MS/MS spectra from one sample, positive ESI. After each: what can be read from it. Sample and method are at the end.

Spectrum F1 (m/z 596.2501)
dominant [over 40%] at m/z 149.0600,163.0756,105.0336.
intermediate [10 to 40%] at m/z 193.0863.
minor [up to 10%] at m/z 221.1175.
Ion C32H38NO10+, likely [M+NH4]+ of C32H34O10; structure open. Retention 5.8 min.
Peak formulas, by exact mass: m/z 105.0336 C7H5O+ | m/z 149.0600 C9H9O2+ | m/z 163.0756 C10H11O2+ | m/z 193.0863 C11H13O3+

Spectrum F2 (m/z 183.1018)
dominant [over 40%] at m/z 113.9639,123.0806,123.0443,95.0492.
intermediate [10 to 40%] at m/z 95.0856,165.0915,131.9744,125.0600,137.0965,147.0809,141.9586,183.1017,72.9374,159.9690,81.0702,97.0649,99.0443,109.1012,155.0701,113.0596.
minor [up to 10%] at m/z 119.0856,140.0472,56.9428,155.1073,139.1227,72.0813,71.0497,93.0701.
Ion C10H15O3+, likely [M+H]+ of C10H14O3; structure open. Retention 5.9 min.
Peak formulas, by exact mass: m/z 71.0497 C4H7O+ | m/z 81.0702 C6H9+ | m/z 93.0701 C7H9+ (loss of C3H6O3) | m/z 95.0492 C6H7O+ (loss of C4H8O2) | m/z 95.0856 C7H11+ (loss of C3H4O3) | m/z 97.0649 C6H9O+ (loss of C4H6O2) | m/z 99.0443 C5H7O2+ (loss of C5H8O) | m/z 109.1012 C8H13+ (loss of C2H2O3) | m/z 113.0596 C6H9O2+ (loss of C4H6O) | m/z 119.0856 C9H11+ (loss of CH2O2 + H2O) | m/z 123.0443 C7H7O2+ (loss of C3H8O) | m/z 123.0806 C8H11O+ (loss of C2H4O2) | m/z 125.0600 C7H9O2+ (loss of C3H6O) | m/z 137.0965 C9H13O+ (loss of CH2O2) | m/z 147.0809 C10H11O+ (loss of 2 H2O) | m/z 155.0701 C8H11O3+ (loss of C2H4) | m/z 155.1073 C9H15O2+ (loss of CO) | m/z 165.0915 C10H13O2+ (loss of H2O) | m/z 183.1017 C10H15O3+ precursor

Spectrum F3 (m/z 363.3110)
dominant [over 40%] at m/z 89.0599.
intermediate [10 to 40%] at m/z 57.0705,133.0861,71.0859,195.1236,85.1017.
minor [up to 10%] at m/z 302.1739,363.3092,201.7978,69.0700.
[M+H]+ of C20H42O5; probably 3,6,9,12-Tetraoxatetracosan-1-ol, CCCCCCCCCCCCOCCOCCOCCOCCO or a near isomer. Class: Organooxygen compounds. Retention 5.9 min.
Chance of each structure for C20H42O5 [M+H]+: 3,6,9,12-Tetraoxatetracosan-1-ol, CCCCCCCCCCCCOCCOCCOCCOCCO (0.90) | not listed (0.10)
Peak formulas, by exact mass: m/z 57.0705 C4H9+ | m/z 71.0859 C5H11+ | m/z 85.1017 C6H13+ | m/z 195.1236 C8H19O5+ | m/z 363.3092 C20H43O5+ precursor

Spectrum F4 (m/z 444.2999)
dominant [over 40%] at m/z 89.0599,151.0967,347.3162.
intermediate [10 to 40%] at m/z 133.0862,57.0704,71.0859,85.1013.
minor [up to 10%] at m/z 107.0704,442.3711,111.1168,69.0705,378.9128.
[M+NH4]+ of C20H42O7S; probably 2-[2-(2-tetradecoxyethoxy)ethoxy]ethyl hydrogen sulfate, CCCCCCCCCCCCCCOCCOCCOCCOS(=O)(=O)O or a near isomer. Class: Organic sulfuric acids and derivatives. Retention 5.9 min.
Chance of each structure for C20H42O7S [M+NH4]+: 2-[2-(2-tetradecoxyethoxy)ethoxy]ethyl hydrogen sulfate, CCCCCCCCCCCCCCOCCOCCOCCOS(=O)(=O)O (0.70) | not listed (0.30)
Peak formulas, by exact mass: m/z 57.0704 C4H9+ | m/z 71.0859 C5H11+ | m/z 85.1013 C6H13+ | m/z 89.0599 C4H9O2+ | m/z 107.0704 C4H11O3+ | m/z 133.0862 C6H13O3+ | m/z 151.0967 C6H15O4+ | m/z 347.3162 C20H43O4+ (loss of H3NO3S)

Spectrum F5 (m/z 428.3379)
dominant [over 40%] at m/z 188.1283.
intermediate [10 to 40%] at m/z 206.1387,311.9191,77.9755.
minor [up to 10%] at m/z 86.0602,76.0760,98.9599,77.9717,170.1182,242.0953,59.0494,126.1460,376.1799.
Ranked ion formulas (unconfirmed): C24H46NO5+ (57% of fragment height). Under C24H46NO5+: assigned ions: 206.1387 C9H20NO4+, 188.1283 C9H18NO3+, 170.1182 C9H16NO2+, 86.0602 C4H8NO+, 76.0760 C3H10NO+, 59.0494 C3H7O+. Retention 6.1 min.

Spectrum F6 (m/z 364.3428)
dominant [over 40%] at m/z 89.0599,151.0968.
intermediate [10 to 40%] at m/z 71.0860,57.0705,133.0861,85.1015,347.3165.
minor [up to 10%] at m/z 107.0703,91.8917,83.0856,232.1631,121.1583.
[M+NH4]+ of C20H42O4; a weak lead is 2-[2-(2-tetradecoxyethoxy)ethoxy]ethanol, CCCCCCCCCCCCCCOCCOCCOCCO or something close to it. Retention 5.9 min.
Chance of each structure for C20H42O4 [M+NH4]+: 2-[2-(2-tetradecoxyethoxy)ethoxy]ethanol, CCCCCCCCCCCCCCOCCOCCOCCO (0.41) | not listed (0.59)
Peak formulas, by exact mass: m/z 57.0705 C4H9+ | m/z 71.0860 C5H11+ | m/z 85.1015 C6H13+ | m/z 107.0703 C4H11O3+ | m/z 151.0968 C6H15O4+ | m/z 347.3165 C20H43O4+ (loss of NH3)

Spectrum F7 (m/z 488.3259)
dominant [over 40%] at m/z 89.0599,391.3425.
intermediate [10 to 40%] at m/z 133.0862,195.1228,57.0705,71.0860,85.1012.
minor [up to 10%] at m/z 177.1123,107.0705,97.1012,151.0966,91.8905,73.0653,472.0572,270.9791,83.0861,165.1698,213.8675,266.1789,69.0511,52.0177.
[M+NH4]+ of C22H46O8S; probably CCCCCCCCCCCCCCOCCOCCOCCOCCOS(=O)(=O)O or a near isomer. Retention 5.9 min.
Chance of each structure for C22H46O8S [M+NH4]+: CCCCCCCCCCCCCCOCCOCCOCCOCCOS(=O)(=O)O (0.73) | not listed (0.27)
Peak formulas, by exact mass: m/z 57.0705 C4H9+ | m/z 71.0860 C5H11+ | m/z 85.1012 C6H13+ | m/z 89.0599 C4H9O2+ | m/z 97.1012 C7H13+ | m/z 107.0705 C4H11O3+ | m/z 133.0862 C6H13O3+ | m/z 151.0966 C6H15O4+ | m/z 177.1123 C8H17O4+ | m/z 195.1228 C8H19O5+ | m/z 391.3425 C22H47O5+ (loss of H3NO3S)

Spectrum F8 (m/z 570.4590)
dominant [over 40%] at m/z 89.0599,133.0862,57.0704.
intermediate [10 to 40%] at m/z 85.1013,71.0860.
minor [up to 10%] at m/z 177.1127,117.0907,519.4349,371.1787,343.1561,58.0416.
[M+NH4]+ of C29H60O9; a weak lead is CCCCCCCCCCCCCOCCOCCOCCOCCOCCOCCOCCOCCO or something close to it. Retention 5.8 min.
Chance of each structure for C29H60O9 [M+NH4]+: CCCCCCCCCCCCCOCCOCCOCCOCCOCCOCCOCCOCCO (0.54) | CC(C)CCCCCCCCCCOCCOCCOCCOCCOCCOCCOCCOCCO (0.05) | CCCCCCCCCCCC(C)OCCOCCOCCOCCOCCOCCOCCOCCO (0.04) | not listed (0.37)
Peak formulas, by exact mass: m/z 57.0704 C4H9+ | m/z 71.0860 C5H11+ | m/z 85.1013 C6H13+ | m/z 89.0599 C4H9O2+ | m/z 117.0907 C6H13O2+ | m/z 133.0862 C6H13O3+ | m/z 177.1127 C8H17O4+

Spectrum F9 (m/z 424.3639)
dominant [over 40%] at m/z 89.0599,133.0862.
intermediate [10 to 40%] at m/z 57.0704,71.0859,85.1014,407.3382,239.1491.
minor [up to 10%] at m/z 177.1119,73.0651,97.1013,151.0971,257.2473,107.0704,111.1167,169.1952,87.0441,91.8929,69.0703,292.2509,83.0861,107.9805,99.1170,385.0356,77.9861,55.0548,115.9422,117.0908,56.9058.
[M+NH4]+ of C22H46O6; a weak lead is Laureth-5, CCCCCCCCCCCCOCCOCCOCCOCCOCCO or something close to it. Retention 5.9 min.
Chance of each structure for C22H46O6 [M+NH4]+: Laureth-5, CCCCCCCCCCCCOCCOCCOCCOCCOCCO (0.69) | CCCCCC(C)CCCCCOCCOCCOCCOCCOCCO (0.07) | CCCCCCCCC(C)CCOCCOCCOCCOCCOCCO (0.06) | CCCCCCC(C)CCCCOCCOCCOCCOCCOCCO (0.03) | not listed (0.15)
Peak formulas, by exact mass: m/z 57.0704 C4H9+ | m/z 71.0859 C5H11+ | m/z 73.0651 C4H9O+ | m/z 85.1014 C6H13+ | m/z 239.1491 C10H23O6+ | m/z 407.3382 C22H47O6+ (loss of NH3)

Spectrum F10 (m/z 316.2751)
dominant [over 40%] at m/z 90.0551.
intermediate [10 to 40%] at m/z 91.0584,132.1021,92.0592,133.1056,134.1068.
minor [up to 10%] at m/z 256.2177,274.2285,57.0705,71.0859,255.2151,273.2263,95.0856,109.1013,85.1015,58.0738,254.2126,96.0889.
Low-mass fragments fit 90.0551 C3H8NO2+. Retention 6.2 min.

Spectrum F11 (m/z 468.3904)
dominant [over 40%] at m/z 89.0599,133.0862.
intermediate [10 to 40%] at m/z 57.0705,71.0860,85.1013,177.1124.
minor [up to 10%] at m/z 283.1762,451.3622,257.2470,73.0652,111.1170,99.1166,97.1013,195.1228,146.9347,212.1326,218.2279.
[M+NH4]+ of C24H50O7; a weak lead is Hexaethylene glycol monododecyl ether, CCCCCCCCCCCCOCCOCCOCCOCCOCCOCCO or something close to it. Retention 5.9 min.
Chance of each structure for C24H50O7 [M+NH4]+: Hexaethylene glycol monododecyl ether, CCCCCCCCCCCCOCCOCCOCCOCCOCCOCCO (0.57) | not listed (0.43)
Peak formulas, by exact mass: m/z 57.0705 C4H9+ | m/z 71.0860 C5H11+ | m/z 73.0652 C4H9O+ | m/z 85.1013 C6H13+ | m/z 257.2470 C16H33O2+ | m/z 283.1762 C12H27O7+

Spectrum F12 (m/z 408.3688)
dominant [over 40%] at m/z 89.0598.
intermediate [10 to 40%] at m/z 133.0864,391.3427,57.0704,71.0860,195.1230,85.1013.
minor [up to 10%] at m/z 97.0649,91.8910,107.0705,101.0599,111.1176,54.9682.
[M+NH4]+ of C22H46O5; a weak lead is 2-[2-[2-(2-tetradecoxyethoxy)ethoxy]ethoxy]ethanol, CCCCCCCCCCCCCCOCCOCCOCCOCCO or something close to it. Class: Organooxygen compounds. Retention 5.9 min.
Chance of each structure for C22H46O5 [M+NH4]+: 2-[2-[2-(2-tetradecoxyethoxy)ethoxy]ethoxy]ethanol, CCCCCCCCCCCCCCOCCOCCOCCOCCO (0.68) | not listed (0.32)
Peak formulas, by exact mass: m/z 57.0704 C4H9+ | m/z 71.0860 C5H11+ | m/z 85.1013 C6H13+ | m/z 97.0649 C6H9O+ | m/z 101.0599 C5H9O2+ | m/z 107.0705 C4H11O3+ | m/z 111.1176 C8H15+ | m/z 195.1230 C8H19O5+ | m/z 391.3427 C22H47O5+ (loss of NH3)

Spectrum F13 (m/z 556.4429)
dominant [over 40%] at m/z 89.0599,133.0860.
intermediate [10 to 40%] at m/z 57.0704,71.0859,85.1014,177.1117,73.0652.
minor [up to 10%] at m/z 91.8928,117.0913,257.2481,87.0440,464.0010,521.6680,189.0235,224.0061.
[M+NH4]+ of C28H58O9; probably Octaethylene glycol monododecyl ether, CCCCCCCCCCCCOCCOCCOCCOCCOCCOCCOCCOCCO or a near isomer. Retention 5.8 min.
Chance of each structure for C28H58O9 [M+NH4]+: Octaethylene glycol monododecyl ether, CCCCCCCCCCCCOCCOCCOCCOCCOCCOCCOCCOCCO (0.74) | not listed (0.26)
Peak formulas, by exact mass: m/z 57.0704 C4H9+ | m/z 71.0859 C5H11+ | m/z 73.0652 C4H9O+ | m/z 85.1014 C6H13+ | m/z 87.0440 C4H7O2+ | m/z 89.0599 C4H9O2+ | m/z 117.0913 C6H13O2+ | m/z 133.0860 C6H13O3+ | m/z 177.1117 C8H17O4+ | m/z 189.0235 C3H9O9+ | m/z 257.2481 C16H33O2+

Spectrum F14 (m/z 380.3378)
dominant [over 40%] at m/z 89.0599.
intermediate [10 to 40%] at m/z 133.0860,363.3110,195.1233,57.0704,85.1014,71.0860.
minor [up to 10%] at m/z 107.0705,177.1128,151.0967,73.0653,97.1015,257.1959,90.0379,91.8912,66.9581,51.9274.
[M+NH4]+ of C20H42O5; probably 3,6,9,12-Tetraoxatetracosan-1-ol, CCCCCCCCCCCCOCCOCCOCCOCCO or a near isomer. Retention 5.9 min.
Chance of each structure for C20H42O5 [M+NH4]+: 3,6,9,12-Tetraoxatetracosan-1-ol, CCCCCCCCCCCCOCCOCCOCCOCCO (0.80) | 2-[2-[2-[2-(5-methylundecoxy)ethoxy]ethoxy]ethoxy]ethanol, CCCCCCC(C)CCCCOCCOCCOCCOCCO (0.05) | not listed (0.15)
Peak formulas, by exact mass: m/z 57.0704 C4H9+ | m/z 71.0860 C5H11+ | m/z 85.1014 C6H13+ | m/z 107.0705 C4H11O3+ | m/z 151.0967 C6H15O4+ | m/z 195.1233 C8H19O5+ | m/z 363.3110 C20H43O5+ (loss of NH3)

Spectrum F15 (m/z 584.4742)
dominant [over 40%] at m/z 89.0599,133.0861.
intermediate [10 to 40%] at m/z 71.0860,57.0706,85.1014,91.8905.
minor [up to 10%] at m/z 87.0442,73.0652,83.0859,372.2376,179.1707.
[M+NH4]+ of C30H62O9; a weak lead is CCCCCCCCCCCCCCOCCOCCOCCOCCOCCOCCOCCOCCO or something close to it. Class: Organooxygen compounds. Retention 6.0 min.
Chance of each structure for C30H62O9 [M+NH4]+: CCCCCCCCCCCCCCOCCOCCOCCOCCOCCOCCOCCOCCO (0.60) | not listed (0.40)
Peak formulas, by exact mass: m/z 57.0706 C4H9+ | m/z 71.0860 C5H11+ | m/z 73.0652 C4H9O+ | m/z 83.0859 C6H11+ | m/z 85.1014 C6H13+ | m/z 87.0442 C4H7O2+ | m/z 89.0599 C4H9O2+ | m/z 133.0861 C6H13O3+

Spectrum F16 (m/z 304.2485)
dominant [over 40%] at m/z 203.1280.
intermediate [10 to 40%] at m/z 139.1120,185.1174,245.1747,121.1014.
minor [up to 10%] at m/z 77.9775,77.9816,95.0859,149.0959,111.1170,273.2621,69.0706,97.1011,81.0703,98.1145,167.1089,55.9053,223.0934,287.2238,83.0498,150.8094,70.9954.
[M+NH4]+ of C16H30O4, probably Diisopropyl sebacate, CC(C)OC(=O)CCCCCCCCC(=O)OC(C)C. Retention 6.0 min.
Chance of each structure for C16H30O4 [M+NH4]+: Diisopropyl sebacate, CC(C)OC(=O)CCCCCCCCC(=O)OC(C)C (0.78) | not listed (0.22)
Peak formulas, by exact mass: m/z 121.1014 C9H13+ | m/z 139.1120 C9H15O+ | m/z 203.1280 C10H19O4+ | m/z 245.1747 C13H25O4+ (piece *OC(=O)CCCCCCCCC(=O)OC(C)C)

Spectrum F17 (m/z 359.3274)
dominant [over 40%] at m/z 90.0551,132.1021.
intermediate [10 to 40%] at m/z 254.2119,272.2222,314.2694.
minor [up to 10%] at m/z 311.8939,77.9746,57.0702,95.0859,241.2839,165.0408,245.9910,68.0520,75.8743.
Ion C20H43N2O3+, likely [M+NH4]+ of C20H39NO3; structure open. Class: Carboxylic acids and derivatives. Retention 6.2 min.
Peak formulas, by exact mass: m/z 90.0551 C3H8NO2+ | m/z 132.1021 C6H14NO2+ | m/z 272.2222 C15H30NO3+ (loss of C5H13N) | m/z 314.2694 C18H36NO3+ (loss of C2H7N)

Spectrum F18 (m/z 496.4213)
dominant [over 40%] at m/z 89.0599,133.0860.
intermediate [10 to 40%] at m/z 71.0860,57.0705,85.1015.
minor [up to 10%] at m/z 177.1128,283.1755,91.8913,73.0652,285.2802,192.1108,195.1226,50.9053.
[M+NH4]+ of C26H54O7; a weak lead is 3,6,9,12,15,18-Hexaoxadotriacontan-1-ol, CCCCCCCCCCCCCCOCCOCCOCCOCCOCCOCCO or something close to it. Retention 6.0 min.
Chance of each structure for C26H54O7 [M+NH4]+: 3,6,9,12,15,18-Hexaoxadotriacontan-1-ol, CCCCCCCCCCCCCCOCCOCCOCCOCCOCCOCCO (0.58) | not listed (0.42)
Peak formulas, by exact mass: m/z 57.0705 C4H9+ | m/z 71.0860 C5H11+ | m/z 73.0652 C4H9O+ | m/z 85.1015 C6H13+ | m/z 195.1226 C8H19O5+ | m/z 283.1755 C12H27O7+

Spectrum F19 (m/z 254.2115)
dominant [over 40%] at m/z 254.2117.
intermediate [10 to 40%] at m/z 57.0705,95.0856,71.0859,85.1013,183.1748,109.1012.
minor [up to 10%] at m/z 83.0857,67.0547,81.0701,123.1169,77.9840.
[M+H-H2O]+ of C15H29NO3; a weak lead is N-Dodecanoyl-N-methylglycine, CCCCCCCCCCCC(=O)N(C)CC(=O)O or something close to it. Retention 6.2 min.
Chance of each structure for C15H29NO3 [M+H-H2O]+: N-Dodecanoyl-N-methylglycine, CCCCCCCCCCCC(=O)N(C)CC(=O)O (0.59) | 2-(dodecanoylamino)propanoic acid, CCCCCCCCCCCC(=O)NC(C)C(=O)O (0.08) | not listed (0.33)
Peak formulas, by exact mass: m/z 57.0705 C4H9+ | m/z 67.0547 C5H7+ | m/z 71.0859 C5H11+ | m/z 81.0701 C6H9+ | m/z 83.0857 C6H11+ | m/z 85.1013 C6H13+ | m/z 95.0856 C7H11+ | m/z 109.1012 C8H13+ | m/z 123.1169 C9H15+ | m/z 183.1748 C12H23O+ (loss of C3H5NO) | m/z 254.2117 C15H28NO2+ precursor

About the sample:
Species: Homo sapiens
Instrument: Q Exactive
This injection: material: skin swab
Data set: Pharm vs Control Skin study
Tags: Skin, Metabolomics, Drugs
